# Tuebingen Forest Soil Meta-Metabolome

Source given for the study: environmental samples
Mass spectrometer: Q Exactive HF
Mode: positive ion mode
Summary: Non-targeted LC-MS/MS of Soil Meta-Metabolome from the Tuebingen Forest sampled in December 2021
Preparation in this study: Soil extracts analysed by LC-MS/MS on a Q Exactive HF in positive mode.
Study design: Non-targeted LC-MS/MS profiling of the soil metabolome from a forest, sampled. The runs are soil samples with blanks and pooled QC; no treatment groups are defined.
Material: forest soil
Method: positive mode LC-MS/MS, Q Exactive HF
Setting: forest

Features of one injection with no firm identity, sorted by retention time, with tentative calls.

{"spectrumId": 1, "rtSec": 455, "precursorCharge": "1+", "parentMz": 437.3736, "peakList": [[57.0706,10,"C4H9+"],[60.0451,9,"C2H6NO+"],[74.0970,100,"C4H12N+"],[81.0704,18,"C6H9+"],[93.0702,7,"C7H9+"],[95.0859,17,"C7H11+"],[107.0858,12,"C8H11+"],[109.1014,12,"C8H13+"],[119.0857,8,"C9H11+"],[121.1013,13],[133.1011,9],[147.1167,8],[161.1322,9],[163.1480,11,"C12H19+"],[177.1636,28,"C13H21+"],[205.1586,24,"C14H21O+"],[269.2254,7],[364.2850,9,"C22H38NO3+ (loss of C4H11N)"]]}
ID: Tentative composition C26H49N2O3+. This ion alone may not settle the call. (p = 0.52)

{"spectrumId": 2, "rtSec": 455, "precursorCharge": "1+", "parentMz": 433.3423, "peakList": [[57.0705,10,"C4H9+"],[60.0450,10,"C2H6NO+"],[74.0970,100,"C4H12N+"],[75.1003,5],[95.0859,4],[109.1014,11,"C8H13+"],[111.1171,14,"C8H15+"],[131.0856,16],[133.1011,5],[145.1011,8],[159.1168,6],[173.1324,19],[185.1326,3],[255.2106,21,"C19H27+"],[256.2138,5],[301.2158,25,"C20H29O2+"],[302.2189,6],[314.2476,4,"C21H32NO+"]]}
ID: Tentative composition C26H45N2O3+. (p = 0.59)

{"spectrumId": 3, "rtSec": 455, "precursorCharge": "1+", "parentMz": 344.2581, "peakList": [[60.0450,13,"C2H6NO+"],[81.0704,15,"C6H9+"],[95.0859,11,"C7H11+"],[107.0858,9,"C8H11+"],[109.1014,13,"C8H13+"],[119.0856,9,"C9H11+"],[121.1012,10],[123.1169,64],[124.1202,8],[133.1011,8],[147.0803,46,"C10H11O+"],[149.0961,7,"C10H13O+"],[161.0960,12,"C11H13O+"],[285.2206,31,"C20H29O+ (loss of C2H5NO)"],[286.2234,8],[287.2364,8,"C20H31O+ (loss of C2H3NO)"],[302.2474,15,"C20H32NO+ (loss of C2H2O)"],[344.2580,100,"C22H34NO2+ precursor"]]}
ID: Ion C22H34NO2+, likely [M+H]+ of C22H33NO2; structure open. (p = 0.76)

{"spectrumId": 4, "rtSec": 455, "precursorCharge": "1+", "parentMz": 510.3941, "peakList": [[95.0859,16,"C7H11+"],[107.0858,15,"C8H11+"],[109.1014,13,"C8H13+"],[119.0857,11,"C9H11+"],[121.1012,16],[133.1012,13],[135.1168,11],[147.1167,11],[159.1167,11],[161.1324,25],[173.1325,11],[185.1324,32],[187.1482,11,"C14H19+"],[199.1480,23,"C15H19+"],[419.3301,100,"C30H43O+ (loss of C3H9NO2)"],[420.3337,37],[451.3569,26,"C31H47O2+ (loss of C2H5NO)"],[510.3957,33,"C33H52NO3+ precursor"]]}
ID: Tentative composition C33H52NO3+. This ion alone may not settle the call. (p = 0.85)

{"spectrumId": 5, "rtSec": 457, "precursorCharge": "1+", "parentMz": 340.2844, "peakList": [[55.0549,17,"C4H7+"],[60.0451,86,"C2H6NO+"],[67.0549,15,"C5H7+"],[69.0705,41,"C5H9+"],[81.0704,29,"C6H9+"],[83.0860,33,"C6H11+"],[95.0860,33,"C7H11+"],[97.1016,24,"C7H13+"],[107.0859,15,"C8H11+"],[109.1015,28,"C8H13+"],[121.1014,16],[154.1224,18,"C9H16NO+"],[172.1332,17,"C9H18NO2+"],[191.1794,34,"C14H23+"],[280.2633,52,"C18H34NO+ (loss of C2H4O2)"],[298.2739,100,"C18H36NO2+ (loss of C2H2O)"],[299.2770,21],[340.2844,70,"C20H38NO3+ precursor"]]}
ID: Ion C20H38NO3+, likely [M+H]+ of C20H37NO3; structure open. Class: Fatty Acyls. (p = 0.79)

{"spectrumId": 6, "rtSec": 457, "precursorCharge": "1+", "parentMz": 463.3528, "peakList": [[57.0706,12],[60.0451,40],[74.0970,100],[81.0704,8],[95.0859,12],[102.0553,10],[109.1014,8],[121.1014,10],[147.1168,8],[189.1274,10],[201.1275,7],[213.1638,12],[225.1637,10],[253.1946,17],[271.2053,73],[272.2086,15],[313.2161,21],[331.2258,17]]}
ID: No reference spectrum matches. No confident formula. By mass alone: 109.1014 C8H13+, 102.0553 C4H8NO2+, 95.0859 C7H11+, 81.0704 C6H9+.

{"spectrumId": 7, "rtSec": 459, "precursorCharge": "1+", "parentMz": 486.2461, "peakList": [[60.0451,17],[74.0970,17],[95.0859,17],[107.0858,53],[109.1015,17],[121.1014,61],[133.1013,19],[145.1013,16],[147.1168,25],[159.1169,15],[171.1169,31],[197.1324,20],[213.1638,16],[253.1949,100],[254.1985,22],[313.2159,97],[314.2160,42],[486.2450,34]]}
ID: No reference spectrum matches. No confident formula. By mass alone: 109.1015 C8H13+, 107.0858 C8H11+, 95.0859 C7H11+.

{"spectrumId": 8, "rtSec": 461, "precursorCharge": "1+", "parentMz": 437.3735, "peakList": [[74.0970,100,"C4H12N+"],[81.0704,58,"C6H9+"],[95.0860,17,"C7H11+"],[107.0859,18,"C8H11+"],[109.1015,15,"C8H13+"],[121.1013,16],[147.1167,10],[161.1325,16],[163.1481,16,"C12H19+"],[173.1323,11],[177.1637,52,"C13H21+"],[195.1743,14,"C13H23O+"],[205.1587,23,"C14H21O+"],[213.1637,11,"C16H21+"],[229.1948,13,"C17H25+"],[269.2259,15],[305.2473,34,"C20H33O2+"],[364.2838,12]]}
ID: Tentative composition C26H49N2O3+. This ion alone may not settle the call. (p = 0.79)

{"spectrumId": 9, "rtSec": 461, "precursorCharge": "1+", "parentMz": 512.4097, "peakList": [[81.0704,33,"C6H9+"],[95.0859,49,"C7H11+"],[107.0857,45,"C8H11+"],[109.1014,41,"C8H13+"],[119.0856,36,"C9H11+"],[121.1012,41],[123.1169,27],[133.1011,47],[135.1167,53],[147.1167,33],[159.1169,29],[161.1324,43],[175.1480,100,"C13H19+"],[227.1792,29,"C17H23+"],[267.2102,28,"C20H27+"],[421.3440,57],[453.3719,41,"C31H49O2+ (loss of C2H5NO)"],[512.4161,41,"C33H54NO3+ precursor"]]}
ID: Ion C33H54NO3+, likely [M+H]+ of C33H53NO3; structure open. (p = 0.77)

{"spectrumId": 10, "rtSec": 462, "precursorCharge": "1+", "parentMz": 569.4311, "peakList": [[74.0970,22,"C4H12N+"],[81.0704,15,"C6H9+"],[95.0859,25,"C7H11+"],[107.0858,21,"C8H11+"],[109.1014,21,"C8H13+"],[119.0856,18,"C9H11+"],[121.1013,26],[133.1012,19],[135.1167,17],[147.1168,17],[159.1169,17],[161.1324,40],[185.1324,19],[187.1481,16,"C14H19+"],[193.1585,15,"C13H21O+"],[419.3303,100,"C30H43O+"],[420.3339,37],[451.3575,19,"C31H47O2+"]]}
ID: Tentative composition C35H57N2O4+. This ion alone may not settle the call. (p = 0.89)

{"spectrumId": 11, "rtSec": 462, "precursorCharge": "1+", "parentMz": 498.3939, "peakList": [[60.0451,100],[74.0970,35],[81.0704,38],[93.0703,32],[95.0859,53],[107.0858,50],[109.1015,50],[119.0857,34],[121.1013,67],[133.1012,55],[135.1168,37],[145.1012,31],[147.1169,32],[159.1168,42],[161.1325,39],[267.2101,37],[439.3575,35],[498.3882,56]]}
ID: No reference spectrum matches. No confident formula. By mass alone: 119.0857 C9H11+, 109.1015 C8H13+, 107.0858 C8H11+, 95.0859 C7H11+, 93.0703 C7H9+, 81.0704 C6H9+.

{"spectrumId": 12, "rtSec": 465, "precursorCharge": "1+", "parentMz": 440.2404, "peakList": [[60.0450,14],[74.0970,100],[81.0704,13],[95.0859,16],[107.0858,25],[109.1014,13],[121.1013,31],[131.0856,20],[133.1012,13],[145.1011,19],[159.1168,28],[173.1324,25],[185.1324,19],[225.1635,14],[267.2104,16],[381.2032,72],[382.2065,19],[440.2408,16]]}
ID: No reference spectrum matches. No confident formula. By mass alone: 109.1014 C8H13+, 107.0858 C8H11+, 95.0859 C7H11+, 81.0704 C6H9+.

{"spectrumId": 13, "rtSec": 466, "precursorCharge": "1+", "parentMz": 437.3735, "peakList": [[60.0451,14,"C2H6NO+"],[74.0970,100,"C4H12N+"],[81.0704,18,"C6H9+"],[95.0859,19,"C7H11+"],[107.0858,21,"C8H11+"],[109.1014,14,"C8H13+"],[121.1013,28],[131.0856,16],[133.1013,11],[145.1012,13],[159.1168,22],[173.1325,30],[185.1324,21],[199.1482,12,"C15H19+"],[205.1587,16,"C14H21O+"],[225.1639,13,"C17H21+"],[267.2104,17],[381.2033,72]]}
ID: Tentative composition C26H49N2O3+. This ion alone may not settle the call. (p = 0.87)

{"spectrumId": 14, "rtSec": 468, "precursorCharge": "1+", "parentMz": 512.4099, "peakList": [[60.0450,12,"C2H6NO+"],[81.0704,8,"C6H9+"],[95.0859,15,"C7H11+"],[107.0859,13,"C8H11+"],[109.1014,14,"C8H13+"],[119.0857,12,"C9H11+"],[121.1013,11],[133.1012,11],[135.1169,10],[147.1168,36],[159.1168,8],[161.1324,39],[175.1482,8,"C13H19+"],[187.1481,10,"C14H19+"],[201.1636,9,"C15H21+"],[421.3457,36,"C30H45O+ (loss of C3H9NO2)"],[422.3494,11],[512.4097,100,"C33H54NO3+ precursor"]]}
ID: Tentative composition C33H54NO3+. (p = 0.65)

{"spectrumId": 15, "rtSec": 468, "precursorCharge": "1+", "parentMz": 335.2215, "peakList": [[60.0451,100],[69.0705,51,"C5H9+"],[74.0970,45],[81.0704,87,"C6H9+"],[93.0703,64,"C7H9+"],[95.0859,99,"C7H11+"],[105.0701,57,"C8H9+"],[107.0858,84,"C8H11+"],[109.1015,83,"C8H13+"],[119.0858,57,"C9H11+"],[121.1013,88],[123.1170,78],[133.1012,62],[145.1012,44],[147.1168,75],[173.1327,71],[271.2054,53,"C19H27O+ (loss of CH2O2 + H2O)"],[293.2304,89]]}
ID: Ion C20H31O4+, likely [M+H]+ of C20H30O4; structure open. (p = 0.81).
Candidates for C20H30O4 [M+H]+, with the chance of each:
- 0.05 CC1(C(=O)O)CCCC2(C)C3CCC4CC3(CCC12)CC4C(=O)O
- 0.05 9,13-Epidioxy-8(14)-abieten-18-oic acid, CC(C)C12C=C3CCC4C(C)(C(=O)O)CCCC4(C)C3(CC1)OO2
- 0.90 not listed

{"spectrumId": 16, "rtSec": 469, "precursorCharge": "1+", "parentMz": 510.3941, "peakList": [[81.0704,32,"C6H9+"],[95.0859,69,"C7H11+"],[107.0858,47,"C8H11+"],[109.1014,69,"C8H13+"],[119.0857,53,"C9H11+"],[121.1013,50],[123.1169,46],[133.1011,51],[135.1168,54],[147.1168,76],[159.1168,35],[161.1324,100],[175.1480,84,"C13H19+"],[187.1481,41,"C14H19+"],[193.1588,65,"C13H21O+"],[201.1638,35,"C15H21+"],[419.3306,57,"C30H43O+ (loss of C3H9NO2)"],[421.3456,72]]}
ID: Tentative composition C33H52NO3+. This ion alone may not settle the call. (p = 0.87)

{"spectrumId": 17, "rtSec": 471, "precursorCharge": "1+", "parentMz": 344.2581, "peakList": [[60.0450,26,"C2H6NO+"],[81.0704,41,"C6H9+"],[95.0859,36,"C7H11+"],[107.0857,53,"C8H11+"],[109.1014,30,"C8H13+"],[119.0856,23,"C9H11+"],[121.1013,45],[123.1169,100],[133.1012,22],[147.0803,64,"C10H11O+"],[149.0960,28,"C10H13O+"],[181.1220,30,"C11H17O2+"],[205.1585,32,"C14H21O+"],[217.0872,27],[269.2260,22,"C20H29+ (loss of C2H5NO2)"],[285.2201,27],[287.2363,24,"C20H31O+ (loss of C2H3NO)"],[344.2581,93,"C22H34NO2+ precursor"]]}
ID: Ion C22H34NO2+, likely [M+H]+ of C22H33NO2; structure open. (p = 0.74)

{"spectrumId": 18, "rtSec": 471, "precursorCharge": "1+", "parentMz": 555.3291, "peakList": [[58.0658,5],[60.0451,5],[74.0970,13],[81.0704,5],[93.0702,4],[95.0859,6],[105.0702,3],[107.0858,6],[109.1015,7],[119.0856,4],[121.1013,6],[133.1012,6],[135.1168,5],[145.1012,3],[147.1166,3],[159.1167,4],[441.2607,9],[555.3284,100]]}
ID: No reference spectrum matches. No confident formula. By mass alone: 119.0856 C9H11+, 109.1015 C8H13+, 107.0858 C8H11+, 105.0702 C8H9+, 95.0859 C7H11+, 93.0702 C7H9+, 81.0704 C6H9+.

{"spectrumId": 19, "rtSec": 472, "precursorCharge": "1+", "parentMz": 433.3423, "peakList": [[57.0705,11,"C4H9+"],[60.0450,7,"C2H6NO+"],[74.0970,100,"C4H12N+"],[75.1002,4],[81.0704,7,"C6H9+"],[93.0702,4,"C7H9+"],[95.0859,7,"C7H11+"],[107.0858,6,"C8H11+"],[109.1015,6,"C8H13+"],[119.0856,6,"C9H11+"],[121.1014,6],[133.1012,7],[135.1167,5],[147.1167,5],[159.1170,5],[161.1322,4],[173.1325,5],[213.1274,4,"C15H17O+"]]}
ID: Tentative composition C26H45N2O3+. (p = 0.59)

{"spectrumId": 20, "rtSec": 472, "precursorCharge": "1+", "parentMz": 316.2633, "peakList": [[60.0450,31,"C2H6NO+"],[81.0704,14,"C6H9+"],[95.0859,19,"C7H11+"],[107.0858,19,"C8H11+"],[109.1014,29,"C8H13+"],[111.1170,25,"C8H15+"],[119.0856,16,"C9H11+"],[121.1013,24],[123.1169,24],[133.1011,51],[135.1168,20],[147.1168,33],[149.1324,53],[161.1323,16],[257.2259,100,"C19H29+ (loss of C2H5NO)"],[258.2294,24],[271.2050,24,"C19H27O+ (loss of C2H7N)"],[316.2620,40,"C21H34NO+ precursor"]]}
ID: Ion C21H34NO+, likely [M+H]+ of C21H33NO; structure open. (p = 0.81)

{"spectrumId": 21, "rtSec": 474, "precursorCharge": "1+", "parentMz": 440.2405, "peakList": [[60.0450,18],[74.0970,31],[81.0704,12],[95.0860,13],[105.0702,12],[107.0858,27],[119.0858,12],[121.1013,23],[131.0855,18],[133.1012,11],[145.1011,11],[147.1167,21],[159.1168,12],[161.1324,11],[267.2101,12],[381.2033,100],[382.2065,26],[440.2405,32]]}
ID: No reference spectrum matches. No confident formula. By mass alone: 119.0858 C9H11+, 107.0858 C8H11+, 105.0702 C8H9+, 95.0860 C7H11+, 81.0704 C6H9+.

{"spectrumId": 22, "rtSec": 475, "precursorCharge": "1+", "parentMz": 437.3735, "peakList": [[60.0451,12,"C2H6NO+"],[74.0970,64,"C4H12N+"],[81.0704,9,"C6H9+"],[95.0859,11,"C7H11+"],[105.0701,8,"C8H9+"],[107.0858,18,"C8H11+"],[109.1014,8,"C8H13+"],[119.0857,9,"C9H11+"],[121.1013,16],[131.0855,14],[133.1011,10],[145.1012,8],[147.1167,16],[159.1165,9],[161.1325,10],[173.1324,8],[267.2099,10],[381.2032,100]]}
ID: Tentative composition C26H49N2O3+. This ion alone may not settle the call. (p = 0.90)

{"spectrumId": 23, "rtSec": 478, "precursorCharge": "1+", "parentMz": 316.2632, "peakList": [[60.0450,19,"C2H6NO+"],[69.0705,10,"C5H9+"],[95.0859,12,"C7H11+"],[109.1014,13,"C8H13+"],[111.1171,19,"C8H15+"],[121.1013,12],[123.1169,16],[133.1012,36],[135.1168,11],[147.1167,20],[149.1324,63],[161.1325,14],[177.1637,18,"C13H21+"],[201.1635,13,"C15H21+"],[205.1586,10,"C14H21O+"],[257.2260,100,"C19H29+ (loss of C2H5NO)"],[258.2295,24],[316.2633,18,"C21H34NO+ precursor"]]}
ID: Ion C21H34NO+, likely [M+H]+ of C21H33NO; structure open. (p = 0.81)

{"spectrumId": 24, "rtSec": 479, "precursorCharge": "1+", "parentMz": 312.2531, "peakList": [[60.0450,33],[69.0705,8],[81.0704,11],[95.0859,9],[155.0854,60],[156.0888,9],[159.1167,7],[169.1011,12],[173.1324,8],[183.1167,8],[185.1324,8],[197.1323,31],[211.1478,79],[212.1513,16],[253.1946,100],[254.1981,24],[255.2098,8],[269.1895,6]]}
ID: Composition C18H34NO3+; not identified further. This scan alone may not settle the call. Much of the strong signal is not assigned to this ion.

{"spectrumId": 25, "rtSec": 485, "precursorCharge": "1+", "parentMz": 498.3940, "peakList": [[60.0451,100,"C2H6NO+"],[74.0970,35,"C4H12N+"],[81.0704,35,"C6H9+"],[93.0703,35,"C7H9+"],[95.0859,58,"C7H11+"],[107.0858,56,"C8H11+"],[109.1015,63,"C8H13+"],[119.0857,41,"C9H11+"],[121.1013,54],[133.1012,53],[135.1168,49],[147.1168,37],[159.1168,48],[161.1324,33],[187.1480,39,"C14H19+"],[205.1587,32,"C14H21O+"],[439.3578,47,"C30H47O2+ (loss of C2H5NO)"],[498.3972,68,"C32H52NO3+ precursor"]]}
ID: Tentative composition C32H52NO3+. Class: Prenol lipids. (p = 0.84)
